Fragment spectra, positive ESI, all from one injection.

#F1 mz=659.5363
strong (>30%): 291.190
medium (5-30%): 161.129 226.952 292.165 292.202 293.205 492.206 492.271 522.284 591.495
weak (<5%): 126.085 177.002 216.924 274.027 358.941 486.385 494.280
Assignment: Ion formula probably C40H76KO4+. This ion alone may not settle the call. Some main peaks are unassigned, so the spectrum may be mixed. RT = 10.2 min

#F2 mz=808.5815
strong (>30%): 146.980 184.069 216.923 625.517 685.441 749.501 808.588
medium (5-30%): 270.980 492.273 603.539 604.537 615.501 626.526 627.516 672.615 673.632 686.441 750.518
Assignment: Ion formula probably C46H83NO8P+. A better scan would help confirm this. RT = 9.9 min

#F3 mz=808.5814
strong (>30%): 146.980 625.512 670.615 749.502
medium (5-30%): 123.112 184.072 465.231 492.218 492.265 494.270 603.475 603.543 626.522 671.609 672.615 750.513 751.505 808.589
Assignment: A weak lead: PC O-36:3;O, C44H84NO8P, [M+Na]+. (p = 0.59). RT = 11.5 min.
Peak assignments: 749.502: C41H75NaO8P+ (C3H9N lost); 146.980: C2H5NaO4P+

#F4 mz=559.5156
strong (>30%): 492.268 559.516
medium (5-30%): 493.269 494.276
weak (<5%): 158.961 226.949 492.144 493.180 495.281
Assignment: Ion formula C34H68N2NaO2+; adduct and structure open. This ion alone may not settle the call. RT = 9.8 min

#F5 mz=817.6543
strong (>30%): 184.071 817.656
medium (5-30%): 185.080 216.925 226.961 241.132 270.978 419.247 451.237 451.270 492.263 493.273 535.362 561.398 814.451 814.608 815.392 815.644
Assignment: Ion formula probably C47H91N2NaO5P+. This ion alone may not settle the call. RT = 9.3 min

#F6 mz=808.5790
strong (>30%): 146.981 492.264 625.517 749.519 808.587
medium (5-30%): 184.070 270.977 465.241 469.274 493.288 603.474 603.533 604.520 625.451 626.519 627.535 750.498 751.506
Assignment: Ion formula probably C46H83NO8P+. RT = 10.4 min

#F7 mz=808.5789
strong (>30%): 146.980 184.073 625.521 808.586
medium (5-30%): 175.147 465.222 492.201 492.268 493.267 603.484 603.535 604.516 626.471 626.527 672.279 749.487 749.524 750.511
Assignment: Ion formula C46H83NO8P+; adduct and structure open. Likely class: Glycerophospholipids. A better scan would help confirm this. (p = 0.92). RT = 12.0 min.
Peak assignments: 808.586: C46H83NO8P+ precursor; 625.521: C41H69O4+ (C5H14NO4P lost); 603.535: C39H71O4+; 493.267: C27H42O6P+; 492.268: C23H43NO8P+; 184.073: C5H15NO4P+; 175.147: C13H19+

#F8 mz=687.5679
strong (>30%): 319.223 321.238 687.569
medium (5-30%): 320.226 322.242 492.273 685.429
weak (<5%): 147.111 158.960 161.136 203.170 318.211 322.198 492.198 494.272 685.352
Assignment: Probably CE 18:2;O, C45H76O3, as [M+Na]+. (p = 0.79). RT = 12.0 min

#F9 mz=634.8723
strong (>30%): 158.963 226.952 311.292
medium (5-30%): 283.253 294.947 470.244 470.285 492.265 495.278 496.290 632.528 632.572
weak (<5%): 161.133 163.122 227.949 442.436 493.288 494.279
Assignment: Likely inorganic or metal-containing ion. (p = 0.80). RT = 10.9 min

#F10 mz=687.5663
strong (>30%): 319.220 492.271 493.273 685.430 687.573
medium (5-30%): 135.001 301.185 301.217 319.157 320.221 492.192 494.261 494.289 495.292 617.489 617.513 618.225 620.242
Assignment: Ion formula probably C42H80KO4+. This ion alone may not settle the call. Some main peaks are unassigned, so the spectrum may be mixed. RT = 10.5 min

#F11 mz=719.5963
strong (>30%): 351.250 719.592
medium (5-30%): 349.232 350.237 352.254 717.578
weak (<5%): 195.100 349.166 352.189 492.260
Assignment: Ion formula probably C46H80NaO4+. (p = 0.69). RT = 11.4 min.
Peak assignments: 719.592: C46H80NaO4+ precursor; 349.232: C19H34NaO4+

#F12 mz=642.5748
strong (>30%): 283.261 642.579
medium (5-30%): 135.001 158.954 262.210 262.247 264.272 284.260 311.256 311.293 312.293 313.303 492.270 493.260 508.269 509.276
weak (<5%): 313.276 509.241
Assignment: Ion formula probably C42H76NO3+. A better scan would help confirm this. RT = 10.7 min

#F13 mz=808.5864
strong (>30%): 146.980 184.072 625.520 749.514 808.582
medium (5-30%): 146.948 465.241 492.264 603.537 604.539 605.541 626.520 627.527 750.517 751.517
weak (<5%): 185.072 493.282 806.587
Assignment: Ion formula C44H84NNaO8P+; adduct and structure open. Likely class: Glycerophospholipids. (p = 0.95). RT = 9.4 min.
Peak assignments: 808.582: C44H84NNaO8P+ precursor; 603.537: C39H71O4+; 492.264: C21H44NNaO8P+; 146.980: C2H5NaO4P+; 146.948: C3O5P+

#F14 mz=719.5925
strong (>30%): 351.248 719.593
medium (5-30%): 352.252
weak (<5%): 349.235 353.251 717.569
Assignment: Formula candidates: C41H84O7P+ (score 0.39, explains 100%). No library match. RT = 11.5 min

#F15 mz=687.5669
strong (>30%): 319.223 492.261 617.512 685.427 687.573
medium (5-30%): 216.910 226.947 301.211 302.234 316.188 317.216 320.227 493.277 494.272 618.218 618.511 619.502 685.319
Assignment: Ion formula probably C42H80KO4+. This ion alone may not settle the call. Some main peaks are unassigned, so the spectrum may be mixed. RT = 10.5 min

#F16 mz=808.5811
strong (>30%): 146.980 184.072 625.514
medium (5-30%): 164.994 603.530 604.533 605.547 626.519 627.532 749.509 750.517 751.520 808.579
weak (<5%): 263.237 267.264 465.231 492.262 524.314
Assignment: Ion formula C44H84NNaO8P+; adduct and structure open. Likely class: Glycerophospholipids. (p = 0.95). RT = 12.1 min.
Peak assignments: 808.579: C44H84NNaO8P+ precursor; 749.509: C41H75NaO8P+ (C3H9N lost); 492.262: C21H44NNaO8P+; 146.980: C2H5NaO4P+

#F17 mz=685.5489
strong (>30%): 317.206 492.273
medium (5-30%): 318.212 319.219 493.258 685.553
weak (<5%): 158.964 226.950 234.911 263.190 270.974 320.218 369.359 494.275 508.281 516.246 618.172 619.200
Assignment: C45H74NaO3+; most likely C45H74O3 as [M+Na]+. No structure assigned. (p = 0.78). RT = 10.8 min

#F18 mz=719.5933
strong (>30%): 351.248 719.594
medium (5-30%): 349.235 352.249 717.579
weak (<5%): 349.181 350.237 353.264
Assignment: Ion formula probably C46H80NaO4+. Likely class: Steroids and steroid derivatives. (p = 0.69). RT = 11.5 min

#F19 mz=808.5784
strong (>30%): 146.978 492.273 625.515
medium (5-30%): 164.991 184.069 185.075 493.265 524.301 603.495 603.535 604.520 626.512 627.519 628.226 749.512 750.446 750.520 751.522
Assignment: Ion formula probably C44H84NNaO8P+. Likely class: Glycerophospholipids. (p = 0.66). RT = 12.0 min.
Peak assignments: 751.522: C41H77NaO8P+ (C3H7N lost); 749.512: C41H75NaO8P+ (C3H9N lost); 493.265: C25H43NaO6P+; 492.273: C23H43NO8P+; 164.991: C2H7NaO5P+

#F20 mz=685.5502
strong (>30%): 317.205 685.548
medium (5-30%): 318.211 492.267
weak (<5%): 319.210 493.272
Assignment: Tentatively CCCc1oc(CCCCCCCCC(=O)OC2CCC3(C)C(=CCC4C3CCC3(C)C(C(C)CCCC(C)C)CCC43)C2)c(C)c1C or a related isomer (C45H74O3, [M+Na]+). Likely class: Steroids and steroid derivatives. (p = 0.51). RT = 10.9 min.
Peak assignments: 685.548: C45H74NaO3+ precursor; 317.205: C18H30NaO3+

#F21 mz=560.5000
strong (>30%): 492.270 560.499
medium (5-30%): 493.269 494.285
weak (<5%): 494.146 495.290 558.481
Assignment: Ion formula probably C36H66NO3+. A better scan would help confirm this. RT = 9.4 min

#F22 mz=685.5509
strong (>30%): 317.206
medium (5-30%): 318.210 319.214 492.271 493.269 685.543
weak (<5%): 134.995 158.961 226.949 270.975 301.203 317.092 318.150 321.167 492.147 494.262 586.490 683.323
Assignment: C45H74NaO3+; most likely C45H74O3 as [M+Na]+. No structure assigned. Likely class: Steroids and steroid derivatives. A better scan would help confirm this. (p = 0.76). RT = 10.9 min.
Peak assignments: 685.543: C45H74NaO3+ precursor; 317.206: C18H30NaO3+

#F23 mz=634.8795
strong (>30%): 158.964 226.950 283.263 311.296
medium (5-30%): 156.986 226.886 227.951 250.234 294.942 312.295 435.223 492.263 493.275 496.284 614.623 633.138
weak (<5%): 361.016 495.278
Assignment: Likely inorganic or metal-containing ion. (p = 0.80). RT = 11.0 min

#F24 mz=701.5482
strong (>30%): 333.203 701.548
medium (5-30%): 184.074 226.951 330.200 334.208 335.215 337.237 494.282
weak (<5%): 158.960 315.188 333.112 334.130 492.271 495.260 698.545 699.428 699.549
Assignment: C45H74NaO4+; most likely C45H74O4 as [M+Na]+. No structure assigned. A better scan would help confirm this. (p = 0.74). RT = 9.3 min.
Peak assignments: 701.548: C45H74NaO4+ precursor; 337.237: C20H33O4+; 335.215: C18H32NaO4+

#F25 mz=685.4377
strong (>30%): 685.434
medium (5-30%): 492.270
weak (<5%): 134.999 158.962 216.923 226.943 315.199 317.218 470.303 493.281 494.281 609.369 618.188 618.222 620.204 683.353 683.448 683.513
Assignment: C42H63NaO4P+; most likely C42H63O4P as [M+Na]+. No structure assigned. This ion alone may not settle the call. (p = 0.81). RT = 9.8 min.
Peak assignments: 685.434: C42H63NaO4P+ precursor; 317.218: C15H35NaO3P+

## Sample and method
Source given for the study: animalia
Acquired on: maXis
Preparation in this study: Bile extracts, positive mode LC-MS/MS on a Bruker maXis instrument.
Method: positive mode LC-MS/MS, maXis
Material: bile
Title: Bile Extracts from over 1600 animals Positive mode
